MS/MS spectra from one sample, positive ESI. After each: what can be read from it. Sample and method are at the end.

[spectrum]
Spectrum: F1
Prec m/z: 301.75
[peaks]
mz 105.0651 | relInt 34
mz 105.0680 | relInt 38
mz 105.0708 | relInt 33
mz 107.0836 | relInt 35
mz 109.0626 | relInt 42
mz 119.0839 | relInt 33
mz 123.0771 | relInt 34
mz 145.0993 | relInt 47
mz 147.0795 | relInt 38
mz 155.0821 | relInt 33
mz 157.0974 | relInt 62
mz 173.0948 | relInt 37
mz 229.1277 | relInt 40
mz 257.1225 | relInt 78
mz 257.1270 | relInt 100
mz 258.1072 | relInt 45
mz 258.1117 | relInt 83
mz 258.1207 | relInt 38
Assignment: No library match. Formula: undetermined. Observed at 16.7 min.

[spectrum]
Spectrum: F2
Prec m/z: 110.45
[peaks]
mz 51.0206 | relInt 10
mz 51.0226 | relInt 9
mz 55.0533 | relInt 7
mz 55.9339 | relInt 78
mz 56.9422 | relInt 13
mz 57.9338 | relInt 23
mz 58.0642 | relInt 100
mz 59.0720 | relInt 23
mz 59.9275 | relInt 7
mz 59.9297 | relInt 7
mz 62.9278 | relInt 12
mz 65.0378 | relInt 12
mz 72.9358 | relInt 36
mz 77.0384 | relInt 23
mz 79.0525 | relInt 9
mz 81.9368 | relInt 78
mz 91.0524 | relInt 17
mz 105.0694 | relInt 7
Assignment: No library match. Formula: undetermined. Observed at 16.7 min.

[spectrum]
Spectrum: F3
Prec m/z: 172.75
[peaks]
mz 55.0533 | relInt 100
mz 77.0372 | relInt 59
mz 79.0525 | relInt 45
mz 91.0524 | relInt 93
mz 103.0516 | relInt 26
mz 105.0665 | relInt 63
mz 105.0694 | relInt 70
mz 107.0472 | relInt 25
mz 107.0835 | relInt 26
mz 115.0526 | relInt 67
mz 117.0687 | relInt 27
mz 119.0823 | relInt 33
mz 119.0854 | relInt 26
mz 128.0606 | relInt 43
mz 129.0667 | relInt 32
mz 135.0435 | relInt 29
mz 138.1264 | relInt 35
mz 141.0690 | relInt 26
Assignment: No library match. Formula: undetermined. Observed at 16.7 min.

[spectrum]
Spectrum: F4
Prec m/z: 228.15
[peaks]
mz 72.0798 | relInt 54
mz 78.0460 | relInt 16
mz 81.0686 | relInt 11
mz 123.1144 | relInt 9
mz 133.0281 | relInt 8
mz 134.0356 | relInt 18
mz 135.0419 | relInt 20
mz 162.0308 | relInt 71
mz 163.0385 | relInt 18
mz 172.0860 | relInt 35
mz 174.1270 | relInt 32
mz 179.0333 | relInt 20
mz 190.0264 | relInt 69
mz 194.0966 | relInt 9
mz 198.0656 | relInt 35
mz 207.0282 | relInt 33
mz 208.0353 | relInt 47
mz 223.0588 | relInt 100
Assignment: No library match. Formula: undetermined. Observed at 16.7 min.

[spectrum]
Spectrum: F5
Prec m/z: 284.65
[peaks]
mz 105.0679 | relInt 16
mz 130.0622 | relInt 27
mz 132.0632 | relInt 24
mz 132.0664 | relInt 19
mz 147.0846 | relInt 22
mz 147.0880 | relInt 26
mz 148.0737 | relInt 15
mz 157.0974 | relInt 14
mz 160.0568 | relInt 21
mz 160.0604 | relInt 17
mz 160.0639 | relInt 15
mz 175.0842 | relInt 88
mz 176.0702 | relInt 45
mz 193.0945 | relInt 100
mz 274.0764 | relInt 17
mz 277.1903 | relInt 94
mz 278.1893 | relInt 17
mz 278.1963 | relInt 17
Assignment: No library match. Formula: undetermined. Observed at 16.7 min.

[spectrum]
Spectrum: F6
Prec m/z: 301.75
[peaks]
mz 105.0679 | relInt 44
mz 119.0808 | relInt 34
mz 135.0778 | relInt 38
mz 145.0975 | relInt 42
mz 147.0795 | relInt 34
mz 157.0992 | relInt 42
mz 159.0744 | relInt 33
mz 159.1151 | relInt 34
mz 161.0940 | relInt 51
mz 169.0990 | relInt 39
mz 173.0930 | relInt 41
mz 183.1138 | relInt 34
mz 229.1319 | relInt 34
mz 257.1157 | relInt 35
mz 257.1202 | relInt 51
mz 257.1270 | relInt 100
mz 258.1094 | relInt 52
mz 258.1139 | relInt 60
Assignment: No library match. Formula: undetermined. Observed at 16.7 min.

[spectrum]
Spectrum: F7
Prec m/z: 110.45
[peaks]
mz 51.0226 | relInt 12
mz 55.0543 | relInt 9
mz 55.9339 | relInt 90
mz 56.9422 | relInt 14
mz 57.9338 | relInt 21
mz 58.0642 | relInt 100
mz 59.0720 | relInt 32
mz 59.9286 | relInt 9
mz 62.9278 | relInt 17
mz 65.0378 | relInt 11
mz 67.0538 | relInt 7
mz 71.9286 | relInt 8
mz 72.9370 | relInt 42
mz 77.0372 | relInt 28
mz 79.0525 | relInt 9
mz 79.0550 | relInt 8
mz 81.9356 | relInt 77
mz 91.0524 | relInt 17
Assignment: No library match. Formula: undetermined. Observed at 16.7 min.

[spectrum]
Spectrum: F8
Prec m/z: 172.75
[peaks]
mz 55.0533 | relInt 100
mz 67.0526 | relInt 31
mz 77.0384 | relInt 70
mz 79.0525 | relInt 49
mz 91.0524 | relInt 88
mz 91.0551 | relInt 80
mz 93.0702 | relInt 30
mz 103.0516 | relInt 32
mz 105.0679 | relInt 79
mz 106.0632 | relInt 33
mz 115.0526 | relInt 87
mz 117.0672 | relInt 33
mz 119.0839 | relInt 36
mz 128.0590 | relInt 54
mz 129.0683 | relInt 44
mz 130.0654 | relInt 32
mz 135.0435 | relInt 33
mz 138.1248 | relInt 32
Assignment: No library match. Formula: undetermined. Observed at 16.7 min.

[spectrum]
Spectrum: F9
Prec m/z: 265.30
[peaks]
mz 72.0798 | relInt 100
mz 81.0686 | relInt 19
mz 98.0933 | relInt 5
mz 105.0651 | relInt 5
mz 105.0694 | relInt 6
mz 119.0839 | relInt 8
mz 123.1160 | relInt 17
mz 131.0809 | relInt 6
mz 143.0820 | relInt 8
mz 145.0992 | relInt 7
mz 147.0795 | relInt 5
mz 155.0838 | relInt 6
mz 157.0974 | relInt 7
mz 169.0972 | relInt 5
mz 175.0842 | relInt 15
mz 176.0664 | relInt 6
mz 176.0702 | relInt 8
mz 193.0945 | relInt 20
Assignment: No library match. Formula: undetermined. Observed at 16.7 min.

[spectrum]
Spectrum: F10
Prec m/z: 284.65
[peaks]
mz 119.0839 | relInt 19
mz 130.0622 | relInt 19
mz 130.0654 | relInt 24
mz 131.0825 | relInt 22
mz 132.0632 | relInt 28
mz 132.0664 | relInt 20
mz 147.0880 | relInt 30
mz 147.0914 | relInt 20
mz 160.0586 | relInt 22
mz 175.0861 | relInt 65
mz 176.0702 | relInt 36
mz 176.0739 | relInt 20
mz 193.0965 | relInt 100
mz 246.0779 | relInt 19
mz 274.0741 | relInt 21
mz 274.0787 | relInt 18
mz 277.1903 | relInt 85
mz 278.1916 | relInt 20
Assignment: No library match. Formula: undetermined. Observed at 16.7 min.

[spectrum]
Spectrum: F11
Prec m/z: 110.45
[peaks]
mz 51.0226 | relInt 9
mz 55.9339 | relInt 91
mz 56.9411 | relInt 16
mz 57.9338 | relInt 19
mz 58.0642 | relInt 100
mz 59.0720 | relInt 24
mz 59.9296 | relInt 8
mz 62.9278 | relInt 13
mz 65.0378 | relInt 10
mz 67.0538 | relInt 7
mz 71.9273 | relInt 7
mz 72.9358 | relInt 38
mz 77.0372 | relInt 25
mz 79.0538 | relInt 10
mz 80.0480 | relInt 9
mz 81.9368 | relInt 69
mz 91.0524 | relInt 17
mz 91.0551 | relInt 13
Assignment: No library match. Formula: undetermined. Observed at 16.7 min.

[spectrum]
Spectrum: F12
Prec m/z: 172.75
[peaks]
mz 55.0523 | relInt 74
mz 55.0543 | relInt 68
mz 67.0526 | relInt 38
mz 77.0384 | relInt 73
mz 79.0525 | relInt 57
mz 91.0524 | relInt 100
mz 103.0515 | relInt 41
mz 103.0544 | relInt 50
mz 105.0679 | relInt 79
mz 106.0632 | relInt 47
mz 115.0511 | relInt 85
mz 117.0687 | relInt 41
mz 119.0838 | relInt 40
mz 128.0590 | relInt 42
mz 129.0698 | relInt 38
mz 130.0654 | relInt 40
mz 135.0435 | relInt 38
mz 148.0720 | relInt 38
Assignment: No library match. Formula: undetermined. Observed at 16.7 min.

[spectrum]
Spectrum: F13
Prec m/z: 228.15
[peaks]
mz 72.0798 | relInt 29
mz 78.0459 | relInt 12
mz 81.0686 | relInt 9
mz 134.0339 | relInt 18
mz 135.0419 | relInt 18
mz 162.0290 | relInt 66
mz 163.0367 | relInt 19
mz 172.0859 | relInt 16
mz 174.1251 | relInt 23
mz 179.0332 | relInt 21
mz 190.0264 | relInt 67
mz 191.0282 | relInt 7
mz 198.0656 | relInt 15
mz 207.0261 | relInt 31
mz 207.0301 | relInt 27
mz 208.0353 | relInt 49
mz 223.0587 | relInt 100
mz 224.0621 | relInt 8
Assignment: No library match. Formula: undetermined. Observed at 16.7 min.

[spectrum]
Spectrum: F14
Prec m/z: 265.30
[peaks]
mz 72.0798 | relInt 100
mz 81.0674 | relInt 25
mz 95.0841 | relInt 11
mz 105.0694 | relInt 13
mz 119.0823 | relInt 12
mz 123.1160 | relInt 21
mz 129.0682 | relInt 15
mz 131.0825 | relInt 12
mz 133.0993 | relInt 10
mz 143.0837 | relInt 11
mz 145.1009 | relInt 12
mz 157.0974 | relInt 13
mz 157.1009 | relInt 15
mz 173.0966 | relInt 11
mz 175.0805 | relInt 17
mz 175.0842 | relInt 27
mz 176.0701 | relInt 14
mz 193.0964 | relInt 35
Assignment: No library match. Formula: undetermined. Observed at 16.7 min.

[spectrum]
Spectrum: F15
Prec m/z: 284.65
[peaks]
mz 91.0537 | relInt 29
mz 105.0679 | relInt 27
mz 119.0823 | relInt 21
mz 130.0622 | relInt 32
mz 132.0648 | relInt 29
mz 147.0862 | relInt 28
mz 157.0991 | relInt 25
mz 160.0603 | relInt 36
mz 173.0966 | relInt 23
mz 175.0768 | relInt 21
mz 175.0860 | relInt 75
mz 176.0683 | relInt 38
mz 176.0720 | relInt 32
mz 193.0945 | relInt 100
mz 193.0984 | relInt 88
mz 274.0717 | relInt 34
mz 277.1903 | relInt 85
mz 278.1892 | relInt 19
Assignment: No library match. Formula: undetermined. Observed at 16.8 min.

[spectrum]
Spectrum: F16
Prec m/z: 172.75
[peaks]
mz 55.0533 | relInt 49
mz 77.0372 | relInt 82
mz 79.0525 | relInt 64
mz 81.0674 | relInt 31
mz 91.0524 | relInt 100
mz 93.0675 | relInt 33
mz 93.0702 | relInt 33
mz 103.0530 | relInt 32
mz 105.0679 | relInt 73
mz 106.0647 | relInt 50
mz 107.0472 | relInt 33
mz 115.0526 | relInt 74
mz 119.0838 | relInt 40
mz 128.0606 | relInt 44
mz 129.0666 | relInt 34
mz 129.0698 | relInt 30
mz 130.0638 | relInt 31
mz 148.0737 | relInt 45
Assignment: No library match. Formula: undetermined. Observed at 16.8 min.

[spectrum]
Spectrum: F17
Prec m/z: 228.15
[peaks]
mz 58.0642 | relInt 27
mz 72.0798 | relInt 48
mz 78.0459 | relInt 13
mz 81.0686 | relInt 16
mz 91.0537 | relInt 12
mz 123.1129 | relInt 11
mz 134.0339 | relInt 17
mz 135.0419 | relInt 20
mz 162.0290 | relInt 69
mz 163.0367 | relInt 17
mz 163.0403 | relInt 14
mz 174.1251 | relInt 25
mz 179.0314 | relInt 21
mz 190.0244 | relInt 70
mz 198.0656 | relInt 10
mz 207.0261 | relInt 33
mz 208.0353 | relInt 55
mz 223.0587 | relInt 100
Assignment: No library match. Formula: undetermined. Observed at 16.8 min.

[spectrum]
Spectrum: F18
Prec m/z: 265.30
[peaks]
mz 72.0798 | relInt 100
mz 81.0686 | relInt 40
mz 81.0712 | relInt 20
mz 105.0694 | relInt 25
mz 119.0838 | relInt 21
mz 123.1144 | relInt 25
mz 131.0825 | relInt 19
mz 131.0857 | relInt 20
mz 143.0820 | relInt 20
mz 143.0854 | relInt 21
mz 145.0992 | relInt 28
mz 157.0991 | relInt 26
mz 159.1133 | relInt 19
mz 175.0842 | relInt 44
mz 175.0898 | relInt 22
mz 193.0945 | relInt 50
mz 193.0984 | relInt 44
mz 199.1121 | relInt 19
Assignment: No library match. Formula: undetermined. Observed at 16.8 min.

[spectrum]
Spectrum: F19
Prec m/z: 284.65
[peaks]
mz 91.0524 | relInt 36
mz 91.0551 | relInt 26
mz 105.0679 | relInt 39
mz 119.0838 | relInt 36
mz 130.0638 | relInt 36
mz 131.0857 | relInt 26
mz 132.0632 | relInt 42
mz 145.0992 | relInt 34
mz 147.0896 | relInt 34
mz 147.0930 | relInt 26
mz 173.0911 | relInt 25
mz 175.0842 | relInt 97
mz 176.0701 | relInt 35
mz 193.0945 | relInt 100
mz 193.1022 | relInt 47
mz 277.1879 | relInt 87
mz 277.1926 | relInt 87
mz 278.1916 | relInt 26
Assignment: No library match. Formula: undetermined. Observed at 16.8 min.

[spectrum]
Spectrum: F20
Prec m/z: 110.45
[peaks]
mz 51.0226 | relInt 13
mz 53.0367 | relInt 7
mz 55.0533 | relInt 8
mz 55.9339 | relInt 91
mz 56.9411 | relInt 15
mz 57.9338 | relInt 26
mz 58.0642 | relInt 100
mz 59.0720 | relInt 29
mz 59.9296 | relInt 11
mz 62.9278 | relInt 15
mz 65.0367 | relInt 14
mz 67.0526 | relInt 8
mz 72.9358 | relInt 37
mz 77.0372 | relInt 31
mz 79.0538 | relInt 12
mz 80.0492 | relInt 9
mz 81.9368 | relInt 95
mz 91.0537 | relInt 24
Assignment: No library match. Formula: undetermined. Observed at 16.8 min.

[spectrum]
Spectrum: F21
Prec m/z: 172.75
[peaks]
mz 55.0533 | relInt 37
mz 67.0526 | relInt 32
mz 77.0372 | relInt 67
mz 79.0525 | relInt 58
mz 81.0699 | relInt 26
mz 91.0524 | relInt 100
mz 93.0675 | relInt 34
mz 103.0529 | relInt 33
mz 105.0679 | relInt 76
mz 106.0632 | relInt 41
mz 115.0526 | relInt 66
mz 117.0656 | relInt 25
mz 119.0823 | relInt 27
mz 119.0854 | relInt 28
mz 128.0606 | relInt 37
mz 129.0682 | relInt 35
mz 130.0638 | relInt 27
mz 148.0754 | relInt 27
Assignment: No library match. Formula: undetermined. Observed at 16.8 min.

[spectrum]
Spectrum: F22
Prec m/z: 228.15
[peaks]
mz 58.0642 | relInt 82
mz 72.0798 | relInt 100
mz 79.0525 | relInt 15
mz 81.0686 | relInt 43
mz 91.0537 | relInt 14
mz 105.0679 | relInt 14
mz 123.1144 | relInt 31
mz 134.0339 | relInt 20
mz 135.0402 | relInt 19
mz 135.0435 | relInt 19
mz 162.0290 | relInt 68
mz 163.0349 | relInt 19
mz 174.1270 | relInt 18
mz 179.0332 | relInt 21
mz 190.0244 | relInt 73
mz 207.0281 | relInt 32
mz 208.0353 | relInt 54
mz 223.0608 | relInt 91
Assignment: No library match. Formula: undetermined. Observed at 16.8 min.

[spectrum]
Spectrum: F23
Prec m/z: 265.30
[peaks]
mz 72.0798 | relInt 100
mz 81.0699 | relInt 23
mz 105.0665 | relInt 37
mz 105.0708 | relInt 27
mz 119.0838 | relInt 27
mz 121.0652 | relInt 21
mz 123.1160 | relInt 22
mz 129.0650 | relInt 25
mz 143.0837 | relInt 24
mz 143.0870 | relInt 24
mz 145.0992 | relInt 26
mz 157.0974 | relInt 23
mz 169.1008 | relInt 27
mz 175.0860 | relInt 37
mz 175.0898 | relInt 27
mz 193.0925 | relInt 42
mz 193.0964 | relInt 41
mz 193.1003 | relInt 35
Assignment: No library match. Formula: undetermined. Observed at 16.8 min.

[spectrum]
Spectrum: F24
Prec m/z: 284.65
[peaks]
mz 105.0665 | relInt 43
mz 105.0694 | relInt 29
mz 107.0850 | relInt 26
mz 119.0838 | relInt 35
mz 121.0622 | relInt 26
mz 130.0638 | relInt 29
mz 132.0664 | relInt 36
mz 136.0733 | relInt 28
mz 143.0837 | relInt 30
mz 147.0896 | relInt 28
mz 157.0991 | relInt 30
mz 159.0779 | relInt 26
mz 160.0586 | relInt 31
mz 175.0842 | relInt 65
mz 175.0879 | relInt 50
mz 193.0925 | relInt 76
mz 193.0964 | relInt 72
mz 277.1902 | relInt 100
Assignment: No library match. Formula: undetermined. Observed at 16.8 min.

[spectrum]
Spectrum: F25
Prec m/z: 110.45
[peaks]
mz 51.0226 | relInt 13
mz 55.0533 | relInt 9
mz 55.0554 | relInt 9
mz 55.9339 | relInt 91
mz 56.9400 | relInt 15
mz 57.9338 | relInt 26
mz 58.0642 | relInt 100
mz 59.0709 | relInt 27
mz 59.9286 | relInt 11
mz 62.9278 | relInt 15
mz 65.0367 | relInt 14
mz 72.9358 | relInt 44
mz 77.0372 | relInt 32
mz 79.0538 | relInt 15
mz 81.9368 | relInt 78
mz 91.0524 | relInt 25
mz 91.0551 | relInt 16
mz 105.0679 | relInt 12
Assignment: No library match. Formula: undetermined. Observed at 16.8 min.

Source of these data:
Species named by the depositors: Water
Study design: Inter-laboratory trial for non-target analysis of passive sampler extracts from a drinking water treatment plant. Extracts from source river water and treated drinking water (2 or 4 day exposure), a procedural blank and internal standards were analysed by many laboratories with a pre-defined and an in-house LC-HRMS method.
Method: in-house method, reversed-phase LC-HRMS
Material: river water passive sampler extract
